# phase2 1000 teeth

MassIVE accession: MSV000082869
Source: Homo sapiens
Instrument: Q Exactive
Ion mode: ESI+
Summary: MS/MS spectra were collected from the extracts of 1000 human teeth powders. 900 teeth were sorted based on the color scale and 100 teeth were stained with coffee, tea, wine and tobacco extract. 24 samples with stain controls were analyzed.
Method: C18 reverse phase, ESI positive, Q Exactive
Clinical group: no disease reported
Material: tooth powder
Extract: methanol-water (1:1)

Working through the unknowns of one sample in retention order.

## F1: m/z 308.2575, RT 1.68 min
84.0445:3[C4H6NO+] 84.0806:3[C5H10N+] 86.0599:3[C4H8NO+] 86.0964:30[C5H12N+] 110.0713:10 115.0863:4 120.0807:25[C8H10N+] 136.0754:4[C8H10NO+] 173.1281:25 308.2571:100[precursor]
Best ion formula, uncertain: C19H34NO2+. Confidence 0.77.

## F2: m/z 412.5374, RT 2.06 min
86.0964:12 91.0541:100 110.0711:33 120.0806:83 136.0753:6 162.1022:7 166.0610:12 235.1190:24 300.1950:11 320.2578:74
Small ions: 162.1022 C9H12N3+, 120.0806 C8H10N+, 110.0711 C5H8N3+, 91.0541 C7H7+, 86.0964 C5H12N+. Often a marker: 120.0806 (phenylalanine immonium), 110.0711 (histidine immonium), 91.0541 (benzyl or tropylium); isomers are possible.

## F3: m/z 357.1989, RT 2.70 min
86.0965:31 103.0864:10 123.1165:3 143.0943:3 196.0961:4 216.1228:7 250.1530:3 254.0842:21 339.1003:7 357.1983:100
Small ions: 123.1165 C9H15+, 103.0864 C4H11N2O+, 86.0965 C5H12N+. Often a marker: 86.0965 (leucine or isoleucine immonium); isomers are possible.

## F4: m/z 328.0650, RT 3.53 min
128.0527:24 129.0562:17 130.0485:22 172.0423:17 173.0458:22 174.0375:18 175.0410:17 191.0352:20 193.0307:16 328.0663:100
No confident match or formula.

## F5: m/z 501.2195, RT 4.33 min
87.9663:3 166.0562:3 196.8511:3 335.2790:3 340.2953:3 357.1783:52[C18H26N2NaO4+] 375.1888:14[C18H28N2NaO5+] 429.1992:58[C21H30N2NaO6+] 501.2195:100[precursor]
Ion C24H34N2NaO8+, likely [M+Na]+ of C24H34N2O8; structure open. This scan alone may not settle the call. Confidence 0.90.

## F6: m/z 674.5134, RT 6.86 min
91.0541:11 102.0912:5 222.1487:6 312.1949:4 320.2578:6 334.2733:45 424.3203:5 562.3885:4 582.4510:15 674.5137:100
Ranked ion formulas (unconfirmed): C44H68NO4+, score 0.54. Under C44H68NO4+: peaks explained: 582.4510 C37H60NO4+, 562.3885 C36H52NO4+, 424.3203 C28H42NO2+, 334.2733 C21H36NO2+, 320.2578 C20H34NO2+, 312.1949 C20H26NO2+, 222.1487 C13H20NO2+, 91.0541 C7H7+.

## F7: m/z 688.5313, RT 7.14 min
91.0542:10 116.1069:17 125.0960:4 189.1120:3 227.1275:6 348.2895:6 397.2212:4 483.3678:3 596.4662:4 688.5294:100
Small ions: 125.0960 C8H13O+, 116.1069 C6H14NO+, 91.0542 C7H7+. Often a marker: 91.0542 (benzyl or tropylium); isomers are possible.
